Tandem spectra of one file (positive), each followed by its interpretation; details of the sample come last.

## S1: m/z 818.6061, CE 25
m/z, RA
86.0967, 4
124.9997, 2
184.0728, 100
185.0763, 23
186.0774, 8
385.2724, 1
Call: Ion C48H85NO7P+, likely [M+H]+ of C48H84NO7P; structure open. Likely class: Glycerophospholipids. Confidence 0.87. The spectrum may be mixed. Observed at 12.8 min.
Peak formulas, by exact mass: m/z 184.0728 C5H15NO4P+

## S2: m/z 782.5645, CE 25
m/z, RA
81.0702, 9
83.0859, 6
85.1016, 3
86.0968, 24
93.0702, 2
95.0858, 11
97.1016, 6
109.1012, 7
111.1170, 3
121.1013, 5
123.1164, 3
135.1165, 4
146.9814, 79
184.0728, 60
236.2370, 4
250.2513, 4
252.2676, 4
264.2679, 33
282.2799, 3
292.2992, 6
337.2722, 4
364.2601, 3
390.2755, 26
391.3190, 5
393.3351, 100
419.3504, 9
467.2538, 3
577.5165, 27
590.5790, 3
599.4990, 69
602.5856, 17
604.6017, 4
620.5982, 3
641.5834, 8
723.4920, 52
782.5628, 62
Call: A weak lead: PC 34:1, C42H82NO8P, [M+Na]+. Confidence 0.59. The spectrum may be mixed. Observed at 12.9 min.
Peak formulas, by exact mass: m/z 81.0702 C6H9+; m/z 83.0859 C6H11+; m/z 86.0968 C5H12N+; m/z 95.0858 C7H11+; m/z 97.1016 C7H13+; m/z 109.1012 C8H13+; m/z 121.1013 C9H13+; m/z 135.1165 C10H15+; m/z 146.9814 C2H5NaO4P+; m/z 236.2370 C16H30N+; m/z 264.2679 C18H34N+; m/z 292.2992 C20H38N+; m/z 390.2755 C18H42NNaO4P+; m/z 391.3190 C23H44NaO3+; m/z 393.3351 C23H46NaO3+; m/z 419.3504 C25H48NaO3+; m/z 577.5165 C35H70NaO4+; m/z 641.5834 C41H78NaO3+; m/z 723.4920 C39H73NaO8P+; m/z 782.5628 C42H82NNaO8P+ (precursor)

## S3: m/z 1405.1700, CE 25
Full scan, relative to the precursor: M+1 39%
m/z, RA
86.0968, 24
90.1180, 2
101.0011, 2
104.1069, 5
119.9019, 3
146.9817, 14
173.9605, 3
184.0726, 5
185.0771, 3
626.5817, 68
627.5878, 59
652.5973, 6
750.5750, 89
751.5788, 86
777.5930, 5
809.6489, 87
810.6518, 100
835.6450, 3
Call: Fragments with one fitting formula: 104.1069 C5H14NO+, 86.0968 C5H12N+. Observed at 12.8 min.

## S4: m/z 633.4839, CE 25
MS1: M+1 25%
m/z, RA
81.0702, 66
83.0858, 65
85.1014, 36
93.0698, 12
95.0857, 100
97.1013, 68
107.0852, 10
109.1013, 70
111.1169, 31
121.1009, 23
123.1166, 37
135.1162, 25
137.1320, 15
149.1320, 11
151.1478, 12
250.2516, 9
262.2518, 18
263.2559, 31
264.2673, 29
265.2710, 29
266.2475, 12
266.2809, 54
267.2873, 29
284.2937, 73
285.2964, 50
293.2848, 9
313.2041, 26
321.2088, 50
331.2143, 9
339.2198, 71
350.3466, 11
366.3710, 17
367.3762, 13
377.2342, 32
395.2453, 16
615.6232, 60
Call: The ion is C37H70KO5+. Another ion of the same compound would help confirm this. Observed at 12.8 min.

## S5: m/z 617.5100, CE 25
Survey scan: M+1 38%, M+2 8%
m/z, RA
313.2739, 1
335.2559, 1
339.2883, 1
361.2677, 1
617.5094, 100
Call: The ion is C37H70NaO5+. Observed at 12.9 min.

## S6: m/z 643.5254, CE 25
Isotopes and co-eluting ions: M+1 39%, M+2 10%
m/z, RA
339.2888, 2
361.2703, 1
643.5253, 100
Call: Ion C39H72NaO5+, likely [M+Na]+ of C39H72O5; structure open. Likely class: Glycerolipids. Confidence 0.98. Observed at 12.8 min.
Peak formulas, by exact mass: m/z 339.2888 C21H39O3+; m/z 643.5253 C39H72NaO5+ (precursor)

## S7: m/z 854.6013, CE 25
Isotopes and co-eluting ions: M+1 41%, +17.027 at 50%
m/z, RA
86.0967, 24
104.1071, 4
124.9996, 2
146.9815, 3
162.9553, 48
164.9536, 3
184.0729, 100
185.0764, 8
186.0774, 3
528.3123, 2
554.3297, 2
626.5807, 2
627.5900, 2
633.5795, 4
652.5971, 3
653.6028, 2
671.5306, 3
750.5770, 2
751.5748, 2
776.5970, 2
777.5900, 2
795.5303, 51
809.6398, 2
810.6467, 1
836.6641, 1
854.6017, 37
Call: Likely the lipid PC 38:1 (C46H90NO8P, [M+K]+). Another ion of the same compound would help confirm this. Confidence 0.82. Observed at 12.8 min.
Peak formulas, by exact mass: m/z 86.0967 C5H12N+; m/z 104.1071 C5H14NO+; m/z 162.9553 C2H5KO4P+; m/z 795.5303 C43H81KO8P+; m/z 854.6017 C46H90KNO8P+ (precursor)

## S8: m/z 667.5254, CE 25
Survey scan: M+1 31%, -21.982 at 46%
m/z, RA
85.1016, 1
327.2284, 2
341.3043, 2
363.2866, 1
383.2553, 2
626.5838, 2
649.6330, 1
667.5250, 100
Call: Tentative composition C41H72NaO5+. Observed at 12.8 min.
Peak formulas, by exact mass: m/z 85.1016 C6H13+; m/z 341.3043 C21H41O3+; m/z 363.2866 C21H40NaO3+; m/z 383.2553 C23H36NaO3+; m/z 667.5250 C41H72NaO5+ (precursor)

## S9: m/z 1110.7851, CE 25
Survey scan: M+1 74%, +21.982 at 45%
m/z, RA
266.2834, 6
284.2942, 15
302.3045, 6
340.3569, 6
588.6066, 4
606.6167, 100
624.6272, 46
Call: The ion is C58H112NO18+. Much of the strong signal is not assigned to this ion. Observed at 12.8 min.

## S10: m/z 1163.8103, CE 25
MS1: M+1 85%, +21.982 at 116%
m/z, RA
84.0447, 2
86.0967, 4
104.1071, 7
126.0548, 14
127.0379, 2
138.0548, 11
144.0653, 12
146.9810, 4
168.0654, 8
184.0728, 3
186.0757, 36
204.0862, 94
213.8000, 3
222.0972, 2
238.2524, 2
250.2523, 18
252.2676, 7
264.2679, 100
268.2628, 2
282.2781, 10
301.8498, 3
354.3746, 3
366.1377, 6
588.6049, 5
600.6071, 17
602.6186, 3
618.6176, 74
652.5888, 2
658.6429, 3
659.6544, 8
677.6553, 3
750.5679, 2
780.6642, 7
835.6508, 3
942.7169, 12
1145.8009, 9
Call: Tentatively GA2 d18:1/23:0, CCCCCCCCCCCCCC=CC(O)C(COC1OC(CO)C(OC2OC(CO)C(OC3OC(CO)C(O)C(O)C3NC(C)=O)C(O)C2O)C(O)C1O)NC(=O)CCCCCCCCCCCCCCCCCCCCCC or a related isomer (C61H114N2O18, [M+H]+). Likely class: Sphingolipids. Confidence 0.52. Observed at 12.9 min.
Structure candidates for C61H114N2O18 [M+H]+, most likely first: 0.36 GA2 d18:1/23:0, CCCCCCCCCCCCCC=CC(O)C(COC1OC(CO)C(OC2OC(CO)C(OC3OC(CO)C(O)C(O)C3NC(C)=O)C(O)C2O)C(O)C1O)NC(=O)CCCCCCCCCCCCCCCCCCCCCC; 0.64 not listed
Peak formulas, by exact mass: m/z 104.1071 C5H14NO+; m/z 126.0548 C6H8NO2+; m/z 138.0548 C7H8NO2+; m/z 144.0653 C6H10NO3+; m/z 168.0654 C8H10NO3+; m/z 186.0757 C8H12NO4+; m/z 204.0862 C8H14NO5+; m/z 250.2523 C17H32N+; m/z 264.2679 C18H34N+; m/z 1145.8009 C61H113N2O17+

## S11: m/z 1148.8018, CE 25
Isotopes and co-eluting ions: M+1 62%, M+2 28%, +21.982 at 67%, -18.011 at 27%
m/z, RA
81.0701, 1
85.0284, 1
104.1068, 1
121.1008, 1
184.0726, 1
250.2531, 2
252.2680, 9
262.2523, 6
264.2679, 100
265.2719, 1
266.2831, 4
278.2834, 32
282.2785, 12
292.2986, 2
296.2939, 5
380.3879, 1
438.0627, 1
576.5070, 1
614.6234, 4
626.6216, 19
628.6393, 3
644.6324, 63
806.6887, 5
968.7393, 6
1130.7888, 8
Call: Ion C61H114NO18+, likely [M+H]+ of C61H113NO18; structure open. Likely class: Sphingolipids. Confidence 0.89. Observed at 12.9 min.
Structure candidates for C61H113NO18 [M+H]+, most likely first: 0.09 CCCCCCCCCCC=CCCCCCCCCCCCCC(=O)NC(COC1OC(CO)C(OC2OC(CO)C(OC3OC(CO)C(O)C(O)C3O)C(O)C2O)C(O)C1O)C(O)C=CCCCCCCCCCCCCC (in silico); 0.03 CCCCCCCCC=CCCCCCCCCCCCCCC(=O)NC(COC1OC(CO)C(OC2OC(CO)C(OC3OC(CO)C(O)C(O)C3O)C(O)C2O)C(O)C1O)C(O)C=CCCCCCCCCCCCCCC (in silico); 0.88 not listed
Peak formulas, by exact mass: m/z 252.2680 C17H34N+; m/z 262.2523 C18H32N+; m/z 264.2679 C18H34N+; m/z 278.2834 C19H36N+; m/z 282.2785 C18H36NO+; m/z 644.6324 C43H82NO2+; m/z 806.6887 C49H92NO7+; m/z 968.7393 C55H102NO12+

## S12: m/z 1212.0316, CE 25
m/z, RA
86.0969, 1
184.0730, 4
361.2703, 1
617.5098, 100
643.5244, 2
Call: The ion is C74H140NaO10+. Another ion of the same compound would help confirm this. Much of the strong signal is not assigned to this ion. Observed at 12.8 min.

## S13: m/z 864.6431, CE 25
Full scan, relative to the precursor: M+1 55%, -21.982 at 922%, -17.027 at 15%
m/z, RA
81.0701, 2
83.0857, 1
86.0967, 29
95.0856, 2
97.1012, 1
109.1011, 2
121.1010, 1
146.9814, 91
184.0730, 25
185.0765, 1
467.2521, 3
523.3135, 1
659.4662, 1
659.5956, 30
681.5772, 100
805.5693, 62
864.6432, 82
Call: Tentative composition C48H92NNaO8P+. Likely class: Glycerophospholipids. Confidence 0.87. Observed at 12.9 min.
Peak formulas, by exact mass: m/z 86.0967 C5H12N+; m/z 146.9814 C2H5NaO4P+; m/z 864.6432 C48H92NNaO8P+ (precursor)

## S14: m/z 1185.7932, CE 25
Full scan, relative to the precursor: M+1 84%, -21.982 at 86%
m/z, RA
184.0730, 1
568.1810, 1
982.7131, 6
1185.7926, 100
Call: Tentatively GA2 d18:1/23:0, CCCCCCCCCCCCCC=CC(O)C(COC1OC(CO)C(OC2OC(CO)C(OC3OC(CO)C(O)C(O)C3NC(C)=O)C(O)C2O)C(O)C1O)NC(=O)CCCCCCCCCCCCCCCCCCCCCC or a related isomer (C61H114N2O18, [M+Na]+). Likely class: Sphingolipids. Another ion of the same compound would help confirm this. Confidence 0.51. Observed at 12.9 min.
Peak formulas, by exact mass: m/z 184.0730 C10H11NNaO+; m/z 982.7131 C59H98O11+•; m/z 1185.7926 C61H114N2NaO18+ (precursor)

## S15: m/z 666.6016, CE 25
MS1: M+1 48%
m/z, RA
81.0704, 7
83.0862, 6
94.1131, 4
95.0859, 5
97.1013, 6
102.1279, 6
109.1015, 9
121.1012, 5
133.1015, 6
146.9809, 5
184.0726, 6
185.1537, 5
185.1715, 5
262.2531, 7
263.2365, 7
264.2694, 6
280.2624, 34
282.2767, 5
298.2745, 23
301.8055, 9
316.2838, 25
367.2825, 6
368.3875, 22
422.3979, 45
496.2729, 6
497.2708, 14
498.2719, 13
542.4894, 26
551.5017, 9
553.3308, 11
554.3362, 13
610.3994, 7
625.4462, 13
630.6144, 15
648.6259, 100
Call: Fragments with one fitting formula: 133.1015 C10H13+, 121.1012 C9H13+, 109.1015 C8H13+, 102.1279 C6H16N+, 97.1013 C7H13+, 81.0704 C6H9+. Observed at 12.9 min.

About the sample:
Organism or sample type: Homo sapiens
Instrument: ABI Sciex 6600 TripleTOF
Genotype: wild type
Material: Cultured cells
Strain: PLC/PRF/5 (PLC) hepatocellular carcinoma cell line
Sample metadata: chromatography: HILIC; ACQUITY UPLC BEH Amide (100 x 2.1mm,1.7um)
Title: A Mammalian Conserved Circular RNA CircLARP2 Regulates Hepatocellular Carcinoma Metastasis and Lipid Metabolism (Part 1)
